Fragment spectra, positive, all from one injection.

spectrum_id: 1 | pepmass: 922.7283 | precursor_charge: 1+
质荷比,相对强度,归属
922.7295,97,C52H102NNaO8P+ (precursor)
863.6548,228,C49H93NaO8P+ loss of C3H9N
739.6616,685,C47H88NaO4+
717.6794,446,
581.3953,16,
467.2547,46,
265.2547,23,
146.9826,1000,C2H5NaO4P+
97.1017,14,
95.0861,16,
ID: Probably PC 44:1, C52H102NO8P, as [M+Na]+. Another ion of the same compound would help confirm this. It comes off at 1558 s.

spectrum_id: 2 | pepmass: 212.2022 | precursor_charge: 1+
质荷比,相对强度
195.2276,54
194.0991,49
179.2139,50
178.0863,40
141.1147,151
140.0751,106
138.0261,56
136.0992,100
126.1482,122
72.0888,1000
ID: Ion formula C13H26NO+; adduct and structure open. A better scan would help confirm this. Some main peaks are unassigned, so the spectrum may be mixed. It comes off at 1565 s.

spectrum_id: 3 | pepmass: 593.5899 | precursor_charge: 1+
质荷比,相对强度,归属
593.5878,1000,C39H77O3+ (precursor)
353.3430,210,C23H45O2+
310.3124,337,
123.1176,234,C9H15+
113.1330,217,C8H17+
111.1175,219,C8H15+
109.1019,434,C8H13+
99.1174,417,C7H15+
97.1018,588,C7H13+
95.0861,637,C7H11+
ID: Ion formula probably C39H77O3+. Another ion of the same compound would help confirm this. It comes off at 1563 s.

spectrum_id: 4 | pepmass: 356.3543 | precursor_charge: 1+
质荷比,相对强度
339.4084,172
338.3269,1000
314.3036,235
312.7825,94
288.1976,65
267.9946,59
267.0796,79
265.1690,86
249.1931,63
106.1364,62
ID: Ion formula C22H46NO2+; adduct and structure open. Some main peaks are unassigned, so the spectrum may be mixed. It comes off at 1561 s.

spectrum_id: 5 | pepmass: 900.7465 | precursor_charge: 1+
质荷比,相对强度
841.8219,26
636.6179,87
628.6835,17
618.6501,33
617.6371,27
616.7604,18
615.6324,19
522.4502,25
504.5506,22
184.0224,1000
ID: Ion formula C52H103NO8P+; adduct and structure open. A better scan would help confirm this. It comes off at 1563 s.

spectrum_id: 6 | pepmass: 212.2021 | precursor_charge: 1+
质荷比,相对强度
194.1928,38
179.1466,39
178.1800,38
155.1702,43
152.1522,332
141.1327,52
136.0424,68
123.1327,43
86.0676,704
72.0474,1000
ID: Ion formula C13H26NO+; adduct and structure open. Some main peaks are unassigned, so the spectrum may be mixed. It comes off at 1554 s.

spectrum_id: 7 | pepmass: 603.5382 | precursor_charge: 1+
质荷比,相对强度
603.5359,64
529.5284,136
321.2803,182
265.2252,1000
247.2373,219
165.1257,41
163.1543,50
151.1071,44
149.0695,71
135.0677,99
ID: Ion formula probably C39H71O4+. A better scan would help confirm this. Some main peaks are unassigned, so the spectrum may be mixed. It comes off at 1557 s.

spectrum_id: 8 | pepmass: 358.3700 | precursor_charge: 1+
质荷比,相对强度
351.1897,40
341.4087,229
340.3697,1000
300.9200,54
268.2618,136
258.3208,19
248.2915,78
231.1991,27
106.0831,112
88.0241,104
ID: Ion formula probably C22H48NO2+. It comes off at 1561 s.

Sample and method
Source: Homo sapiens
Acquired on: LTQ Orbitrap Velos
Preparation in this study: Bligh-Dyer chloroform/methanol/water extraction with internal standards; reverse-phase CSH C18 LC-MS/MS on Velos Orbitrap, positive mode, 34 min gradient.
Treatment: viral protein orf7a plasmid
Material: cells
Strain: HEK293T
Time: 48 h
Title: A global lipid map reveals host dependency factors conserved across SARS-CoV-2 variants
